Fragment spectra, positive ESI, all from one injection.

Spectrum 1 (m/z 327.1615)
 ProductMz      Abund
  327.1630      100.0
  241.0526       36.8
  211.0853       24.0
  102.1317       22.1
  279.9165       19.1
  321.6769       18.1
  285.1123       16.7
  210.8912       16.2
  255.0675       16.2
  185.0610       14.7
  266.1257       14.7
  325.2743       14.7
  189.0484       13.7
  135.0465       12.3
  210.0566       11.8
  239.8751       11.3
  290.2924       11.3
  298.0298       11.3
Tentative composition C20H23O4+. A better scan would help confirm this. Some main peaks are unassigned, so the spectrum may be mixed. tR 10.3 min.

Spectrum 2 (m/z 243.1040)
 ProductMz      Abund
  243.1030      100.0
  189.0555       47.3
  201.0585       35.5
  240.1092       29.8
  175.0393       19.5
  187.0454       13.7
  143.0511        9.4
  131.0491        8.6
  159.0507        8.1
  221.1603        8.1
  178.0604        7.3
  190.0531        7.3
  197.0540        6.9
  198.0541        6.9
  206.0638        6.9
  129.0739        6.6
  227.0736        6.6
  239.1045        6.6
Losses from the precursor: C3H6 to 201.0585. tR 9.9 min.

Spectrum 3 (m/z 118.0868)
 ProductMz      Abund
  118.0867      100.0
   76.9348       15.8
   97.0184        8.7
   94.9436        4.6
Tentative composition C5H12NO2+. tR 10.3 min.

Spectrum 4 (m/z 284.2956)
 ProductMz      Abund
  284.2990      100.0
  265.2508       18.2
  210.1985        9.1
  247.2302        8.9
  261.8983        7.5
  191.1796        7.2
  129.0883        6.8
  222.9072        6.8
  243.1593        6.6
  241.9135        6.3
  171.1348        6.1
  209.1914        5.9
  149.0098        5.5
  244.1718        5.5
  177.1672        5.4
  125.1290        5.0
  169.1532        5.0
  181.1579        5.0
Tentative composition C18H38NO+. A better scan would help confirm this. tR 10.3 min.

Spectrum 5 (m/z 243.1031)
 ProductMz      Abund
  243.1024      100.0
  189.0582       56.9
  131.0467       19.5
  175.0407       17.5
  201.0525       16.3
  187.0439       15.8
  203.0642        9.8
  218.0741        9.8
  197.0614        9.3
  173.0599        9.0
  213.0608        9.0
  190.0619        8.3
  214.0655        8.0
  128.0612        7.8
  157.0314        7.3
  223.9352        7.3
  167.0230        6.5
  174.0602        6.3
Tentative composition C15H15O3+. tR 10.4 min.

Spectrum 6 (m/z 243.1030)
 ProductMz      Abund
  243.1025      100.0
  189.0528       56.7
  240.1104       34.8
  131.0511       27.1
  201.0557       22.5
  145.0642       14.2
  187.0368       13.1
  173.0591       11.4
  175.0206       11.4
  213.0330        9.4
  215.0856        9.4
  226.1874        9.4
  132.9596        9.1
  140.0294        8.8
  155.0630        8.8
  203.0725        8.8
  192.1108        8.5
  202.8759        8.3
Tentative composition C15H15O3+. tR 9.8 min.

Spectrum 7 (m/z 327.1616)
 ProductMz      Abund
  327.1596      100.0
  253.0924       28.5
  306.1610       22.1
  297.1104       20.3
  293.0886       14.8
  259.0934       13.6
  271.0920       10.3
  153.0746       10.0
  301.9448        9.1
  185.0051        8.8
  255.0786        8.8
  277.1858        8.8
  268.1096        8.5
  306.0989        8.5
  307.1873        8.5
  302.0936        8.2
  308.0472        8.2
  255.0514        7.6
Tentative composition C20H23O4+. A better scan would help confirm this. tR 9.7 min.

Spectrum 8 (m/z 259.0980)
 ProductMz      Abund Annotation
  259.0968      100.0 C15H15O4+ precursor
  229.0521       13.7 C13H9O4+ (C2H6 lost)
  217.0493        7.7 C12H9O4+ (C3H6 lost)
  189.0563        4.6 C11H9O3+ (C4H6O lost)
  252.9508        4.3
  202.0297        4.2
  244.0731        3.7
  177.0562        2.9 C10H9O3+ (C5H6O lost)
  227.0722        2.7 C14H11O3+ (CH4O lost)
  205.0559        2.6
  200.0535        2.5
  171.0854        2.2
  231.1106        2.1
  230.0521        2.0
  217.0893        2.0
  115.0538        1.8    C9H7+
  243.0669        1.8 C14H11O4+ (CH4 lost)
  248.9424        1.8
Tentative composition C15H15O4+. tR 9.7 min.

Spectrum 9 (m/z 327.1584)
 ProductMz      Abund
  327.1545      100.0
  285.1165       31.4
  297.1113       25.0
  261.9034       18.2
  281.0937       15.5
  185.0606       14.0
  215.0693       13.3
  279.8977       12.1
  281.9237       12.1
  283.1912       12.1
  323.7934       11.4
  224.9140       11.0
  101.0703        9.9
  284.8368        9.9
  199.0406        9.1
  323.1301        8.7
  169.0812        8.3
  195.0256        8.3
Small ions: 101.0703 C4H9N2O+. tR 9.7 min.

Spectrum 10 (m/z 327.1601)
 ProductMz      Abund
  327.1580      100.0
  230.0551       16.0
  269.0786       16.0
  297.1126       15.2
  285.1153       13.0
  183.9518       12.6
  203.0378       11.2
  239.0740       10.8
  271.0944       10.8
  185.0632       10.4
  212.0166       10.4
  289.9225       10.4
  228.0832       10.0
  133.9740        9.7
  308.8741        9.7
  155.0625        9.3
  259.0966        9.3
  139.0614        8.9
Tentative composition C20H23O4+. A better scan would help confirm this. tR 9.8 min.

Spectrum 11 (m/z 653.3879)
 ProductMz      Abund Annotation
  653.3904      100.0 C33H58NaO11+ precursor
  413.1801       17.1
  241.2175        8.5 C15H29O2+
  449.2881        7.7 C24H42NaO6+
  410.2596        6.2
  414.1861        6.2
  187.0991        4.1 C9H15O4+
  229.0844        4.0 C12H14NaO3+
  409.2528        3.6
  227.0916        3.5
  267.1279        3.4
  420.3265        3.2
  427.2284        3.2
  227.1218        3.1
  242.2193        3.1
  650.2512        3.1
  146.0193        3.0
  322.9019        2.8
Likely formula C33H58O11 ([M+Na]+, ion C33H58NaO11+). A better scan would help confirm this. tR 10.1 min.

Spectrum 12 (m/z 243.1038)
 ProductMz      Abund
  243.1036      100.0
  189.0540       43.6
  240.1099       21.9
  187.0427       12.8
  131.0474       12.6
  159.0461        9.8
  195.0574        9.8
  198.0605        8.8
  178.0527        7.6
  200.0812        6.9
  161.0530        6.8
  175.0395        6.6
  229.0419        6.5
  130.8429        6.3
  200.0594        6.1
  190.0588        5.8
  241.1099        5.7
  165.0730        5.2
The ion is C15H15O3+. A better scan would help confirm this. tR 9.9 min.

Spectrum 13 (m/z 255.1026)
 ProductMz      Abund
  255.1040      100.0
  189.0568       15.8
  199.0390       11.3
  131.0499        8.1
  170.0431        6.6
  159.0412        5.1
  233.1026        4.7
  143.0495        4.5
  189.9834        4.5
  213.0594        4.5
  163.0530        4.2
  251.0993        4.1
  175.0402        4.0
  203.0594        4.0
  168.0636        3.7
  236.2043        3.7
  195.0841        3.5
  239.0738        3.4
Tentative composition C16H15O3+. tR 10.0 min.

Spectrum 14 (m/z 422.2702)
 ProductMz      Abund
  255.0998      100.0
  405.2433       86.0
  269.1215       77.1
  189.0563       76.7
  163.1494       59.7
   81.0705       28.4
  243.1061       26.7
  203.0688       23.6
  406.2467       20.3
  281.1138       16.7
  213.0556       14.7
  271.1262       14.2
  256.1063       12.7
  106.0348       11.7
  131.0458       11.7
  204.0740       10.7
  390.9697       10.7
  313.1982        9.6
Small ions: 163.1494 C12H19+, 81.0705 C6H9+. tR 10.0 min.

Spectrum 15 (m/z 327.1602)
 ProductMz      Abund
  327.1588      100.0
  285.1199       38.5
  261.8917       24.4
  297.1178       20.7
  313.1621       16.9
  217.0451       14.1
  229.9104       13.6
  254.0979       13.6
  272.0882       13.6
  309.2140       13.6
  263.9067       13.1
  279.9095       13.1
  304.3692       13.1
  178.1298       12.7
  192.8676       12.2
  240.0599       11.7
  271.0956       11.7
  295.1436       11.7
The ion is C20H23O4+. A better scan would help confirm this. Some main peaks are unassigned, so the spectrum may be mixed. tR 10.3 min.

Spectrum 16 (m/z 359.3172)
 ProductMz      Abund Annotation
  341.3052      100.0 C21H41O3+ (H2O lost)
  267.2699       95.0 C18H35O+ (C3H8O3 lost)
   83.0894       23.5
  342.3101       17.7
  303.2939       13.7
  268.2781       12.1
  250.2615       11.0
  285.2737       11.0
   85.1042       10.6
  193.1968        8.1  C14H25+
  341.2422        8.1
   95.0875        7.5   C7H11+
  349.8658        6.7
  165.1629        6.5
  215.1598        6.2
  321.1941        6.0
  321.3759        5.6
   97.1027        5.4   C7H13+
A weak lead: MG 18:0, C21H42O4, [M+H]+. tR 10.4 min.

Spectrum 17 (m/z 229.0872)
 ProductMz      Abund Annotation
  229.0874      100.0 C14H13O3+ precursor
  175.0399       13.2 C10H7O3+ (C4H6 lost)
  187.0401       11.2 C11H7O3+ (C3H6 lost)
  214.0651        4.7
  131.0525        4.6
  201.0597        4.5
  213.0577        4.0 C13H9O3+ (CH4 lost)
  159.0464        3.7
  147.0433        2.2
  187.0785        2.0
  176.0416        2.0
  155.0883        1.9
  211.0780        1.8 C14H11O2+ (H2O lost)
  169.0671        1.7 C12H9O+ (C2H4O2 lost)
  173.0645        1.6
  194.2273        1.6
  174.0651        1.4
  145.0661        1.4 C10H9O+ (C4H4O2 lost)
Likely formula C14H12O3 ([M+H]+, ion C14H13O3+). A better scan would help confirm this. tR 10.0 min.
Ranked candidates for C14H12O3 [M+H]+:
  Seselin, CC1(C)C=Cc2c(ccc3ccc(=O)oc23)O1 (0.17)
  Xanthyletin, CC1(C)C=Cc2cc3ccc(=O)oc3cc2O1 (0.10)
  other (0.73)

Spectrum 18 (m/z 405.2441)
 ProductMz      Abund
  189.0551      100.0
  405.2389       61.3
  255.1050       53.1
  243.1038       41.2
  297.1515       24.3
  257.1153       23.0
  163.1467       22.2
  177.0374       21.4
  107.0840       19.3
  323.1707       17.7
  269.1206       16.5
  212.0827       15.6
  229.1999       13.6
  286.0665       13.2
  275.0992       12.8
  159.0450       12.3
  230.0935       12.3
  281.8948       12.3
Unknown. tR 9.7 min.

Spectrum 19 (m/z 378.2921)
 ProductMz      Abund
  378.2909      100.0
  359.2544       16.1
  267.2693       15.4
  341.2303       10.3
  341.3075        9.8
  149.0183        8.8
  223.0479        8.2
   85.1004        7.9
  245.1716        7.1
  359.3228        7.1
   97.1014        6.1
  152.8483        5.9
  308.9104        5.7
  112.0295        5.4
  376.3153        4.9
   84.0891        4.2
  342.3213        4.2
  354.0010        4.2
Small ions: 97.1014 C7H13+, 85.1004 C6H13+. tR 10.4 min.

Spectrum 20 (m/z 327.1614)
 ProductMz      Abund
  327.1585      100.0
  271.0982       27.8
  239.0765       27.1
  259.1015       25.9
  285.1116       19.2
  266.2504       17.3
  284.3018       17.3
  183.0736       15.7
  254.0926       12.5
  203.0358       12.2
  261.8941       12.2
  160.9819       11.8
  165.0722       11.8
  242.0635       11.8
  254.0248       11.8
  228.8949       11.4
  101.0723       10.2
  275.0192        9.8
Tentative composition C20H23O4+. A better scan would help confirm this. tR 10.3 min.

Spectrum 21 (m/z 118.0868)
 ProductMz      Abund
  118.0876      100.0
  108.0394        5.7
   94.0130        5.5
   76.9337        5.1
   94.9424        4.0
Tentative composition C5H12NO2+. tR 9.7 min.

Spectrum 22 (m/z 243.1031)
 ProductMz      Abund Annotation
  243.1023      100.0 C15H15O3+ precursor
  189.0562       48.2 C11H9O3+ (C4H6 lost)
  131.0465       15.7
  159.0462       13.2 C10H7O2+ (C5H8O lost)
  173.0599       12.1 C11H9O2+ (C4H6O lost)
  201.0580        9.0
  187.0358        7.0
  211.9265        7.0
  214.0625        6.8
  211.0825        6.0
  175.0350        5.9
  195.0569        5.9
  172.0498        5.5
  174.0631        5.3
  228.0786        5.3
  145.0833        5.1
  158.9649        4.8
  186.0695        4.8
The ion is C15H15O3+. Likely class: Coumarins and derivatives. tR 10.4 min.
Ranked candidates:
  Auraptenol, C=C(C)C(O)Cc1c(OC)ccc2ccc(=O)oc12 as [M+H-H2O]+ (0.21)
  Meranzin, COc1ccc2ccc(=O)oc2c1CC(O)C(C)(C)O as [M+H-2H2O]+ (0.04)
  other (0.75)

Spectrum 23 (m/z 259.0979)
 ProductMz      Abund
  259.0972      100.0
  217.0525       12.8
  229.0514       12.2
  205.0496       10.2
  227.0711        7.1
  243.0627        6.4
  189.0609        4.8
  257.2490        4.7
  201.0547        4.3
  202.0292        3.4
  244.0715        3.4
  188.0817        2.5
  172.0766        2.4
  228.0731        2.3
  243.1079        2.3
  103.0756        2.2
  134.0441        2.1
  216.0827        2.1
The ion is C15H15O4+. tR 10.1 min.

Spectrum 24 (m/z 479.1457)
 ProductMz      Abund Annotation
  251.0681      100.0 C14H12NaO3+
  269.0727       19.0
  477.1958       12.4
  176.9184       11.0
  438.3904       11.0
  213.1031       10.3
  326.8187       10.3
  252.0755       10.0
  270.0540        9.7
  446.8077        9.7
  452.7871        9.7
  297.0212        9.3
  329.0723        9.0
  444.3355        8.6
  163.0142        8.3
  279.1776        8.3
  376.8032        8.3
  127.0342        7.9
Tentative composition C28H24NaO6+. This ion alone may not settle the call. tR 10.2 min.

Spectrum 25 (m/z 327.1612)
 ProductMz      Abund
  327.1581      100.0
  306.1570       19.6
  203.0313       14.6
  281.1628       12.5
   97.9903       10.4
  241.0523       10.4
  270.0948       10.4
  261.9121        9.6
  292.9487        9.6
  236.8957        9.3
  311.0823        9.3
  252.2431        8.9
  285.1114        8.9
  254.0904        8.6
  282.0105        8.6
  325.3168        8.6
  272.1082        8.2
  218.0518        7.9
Tentative composition C20H23O4+. A better scan would help confirm this. tR 9.7 min.

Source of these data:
Organism or sample type: Citrus sinensis
Instrument: maXis 4G
Preparation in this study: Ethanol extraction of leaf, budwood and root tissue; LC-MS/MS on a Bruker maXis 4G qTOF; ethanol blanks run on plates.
Run details: material: Roots; extract: ethanol; disease rating: 1.5; setting: orchard grove; health: Survivor; strain: Parson Brown scion; genotype: rootstock Sour Orange
Title: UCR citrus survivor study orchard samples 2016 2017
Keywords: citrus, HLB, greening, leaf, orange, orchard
